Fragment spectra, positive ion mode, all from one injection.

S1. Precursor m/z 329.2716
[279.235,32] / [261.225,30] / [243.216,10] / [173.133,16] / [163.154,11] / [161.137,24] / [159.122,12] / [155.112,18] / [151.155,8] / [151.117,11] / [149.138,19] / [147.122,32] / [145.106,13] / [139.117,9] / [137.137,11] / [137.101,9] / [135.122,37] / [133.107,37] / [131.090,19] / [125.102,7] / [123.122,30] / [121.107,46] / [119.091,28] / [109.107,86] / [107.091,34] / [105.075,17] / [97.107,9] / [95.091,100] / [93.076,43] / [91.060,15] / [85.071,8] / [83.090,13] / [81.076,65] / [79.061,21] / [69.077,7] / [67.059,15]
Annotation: The ion is C19H37O4+. Much of the strong signal is not assigned to this ion. Retention time: 396 s.

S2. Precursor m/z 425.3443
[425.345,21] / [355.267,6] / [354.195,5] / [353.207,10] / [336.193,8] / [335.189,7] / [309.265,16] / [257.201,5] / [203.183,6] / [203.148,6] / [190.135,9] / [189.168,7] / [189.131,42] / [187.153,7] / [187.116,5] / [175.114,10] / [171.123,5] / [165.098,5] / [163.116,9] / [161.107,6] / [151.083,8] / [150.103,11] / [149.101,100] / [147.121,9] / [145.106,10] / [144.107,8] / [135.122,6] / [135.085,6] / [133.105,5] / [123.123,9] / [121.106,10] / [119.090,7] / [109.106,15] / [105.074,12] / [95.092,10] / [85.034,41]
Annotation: Best ion formula, uncertain: C29H45O2+. Much of the strong signal is not assigned to this ion. Retention time: 403 s.

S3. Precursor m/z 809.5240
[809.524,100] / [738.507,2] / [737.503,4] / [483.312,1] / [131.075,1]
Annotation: Likely formula C39H78O15 ([M+Na]+, ion C39H78NaO15+). This ion alone may not settle the call. (p = 0.71). Retention time: 398 s.

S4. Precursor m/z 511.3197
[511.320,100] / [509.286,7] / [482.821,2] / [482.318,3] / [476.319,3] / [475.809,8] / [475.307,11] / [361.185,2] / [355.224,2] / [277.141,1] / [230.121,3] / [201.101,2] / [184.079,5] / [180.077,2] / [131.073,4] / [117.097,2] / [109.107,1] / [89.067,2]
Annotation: Best ion formula, uncertain: C26H49NaO6P+. This ion alone may not settle the call. Retention time: 411 s.

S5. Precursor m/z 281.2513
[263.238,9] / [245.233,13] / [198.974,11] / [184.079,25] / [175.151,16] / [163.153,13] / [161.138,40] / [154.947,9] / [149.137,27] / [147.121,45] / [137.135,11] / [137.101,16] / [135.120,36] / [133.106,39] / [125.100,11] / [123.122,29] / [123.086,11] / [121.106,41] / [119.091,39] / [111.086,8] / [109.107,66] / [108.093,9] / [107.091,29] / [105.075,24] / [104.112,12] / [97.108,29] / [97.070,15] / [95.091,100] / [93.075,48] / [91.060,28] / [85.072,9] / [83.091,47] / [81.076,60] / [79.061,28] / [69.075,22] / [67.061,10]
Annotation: The ion is C18H33O2+. Much of the strong signal is not assigned to this ion. Retention time: 407 s.

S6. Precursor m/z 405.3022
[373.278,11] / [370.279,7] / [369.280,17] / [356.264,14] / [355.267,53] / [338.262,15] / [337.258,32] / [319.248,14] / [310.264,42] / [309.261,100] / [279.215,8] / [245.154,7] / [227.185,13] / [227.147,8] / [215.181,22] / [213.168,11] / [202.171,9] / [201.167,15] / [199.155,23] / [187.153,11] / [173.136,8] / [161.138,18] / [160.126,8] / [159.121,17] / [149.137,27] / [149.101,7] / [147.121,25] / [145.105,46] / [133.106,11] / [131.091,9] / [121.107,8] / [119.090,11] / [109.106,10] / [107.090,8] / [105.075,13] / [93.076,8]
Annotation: The ion is C25H41O4+. A better scan would help confirm this. Retention time: 404 s.

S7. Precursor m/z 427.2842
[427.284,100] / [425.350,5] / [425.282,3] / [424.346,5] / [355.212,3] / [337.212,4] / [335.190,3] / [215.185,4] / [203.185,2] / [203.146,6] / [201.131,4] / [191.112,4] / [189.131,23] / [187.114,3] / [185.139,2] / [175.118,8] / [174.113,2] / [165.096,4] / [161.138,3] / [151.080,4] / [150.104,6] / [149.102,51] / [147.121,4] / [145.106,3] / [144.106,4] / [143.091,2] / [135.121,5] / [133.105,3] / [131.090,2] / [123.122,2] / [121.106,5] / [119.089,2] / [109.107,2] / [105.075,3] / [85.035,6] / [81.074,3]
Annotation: Best ion formula, uncertain: C25H40NaO4+. This ion alone may not settle the call. Retention time: 405 s.

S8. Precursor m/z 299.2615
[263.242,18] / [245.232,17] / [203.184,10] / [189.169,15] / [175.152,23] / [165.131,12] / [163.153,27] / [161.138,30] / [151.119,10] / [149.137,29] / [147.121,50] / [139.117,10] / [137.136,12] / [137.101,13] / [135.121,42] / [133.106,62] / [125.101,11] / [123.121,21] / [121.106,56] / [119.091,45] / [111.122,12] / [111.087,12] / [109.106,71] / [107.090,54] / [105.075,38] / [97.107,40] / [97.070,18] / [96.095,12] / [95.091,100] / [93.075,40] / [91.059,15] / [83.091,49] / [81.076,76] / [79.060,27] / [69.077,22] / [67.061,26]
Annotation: Best ion formula, uncertain: C18H35O3+. A better scan would help confirm this. Much of the strong signal is not assigned to this ion. Retention time: 407 s.

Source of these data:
Organism: Mus musculus
Acquired on: impact
Sample metadata: treatment: uninfected control; method: LC-MS C18 positive ESI, maXis Impact; health: healthy; latitude and longitude as deposited: 32.84 N, 117.26 W; infection phase: post; material: feces; extract: 50% methanol; time: day 49 post-infection
Keywords: Chagas, fecal, Trypanosoma cruzi
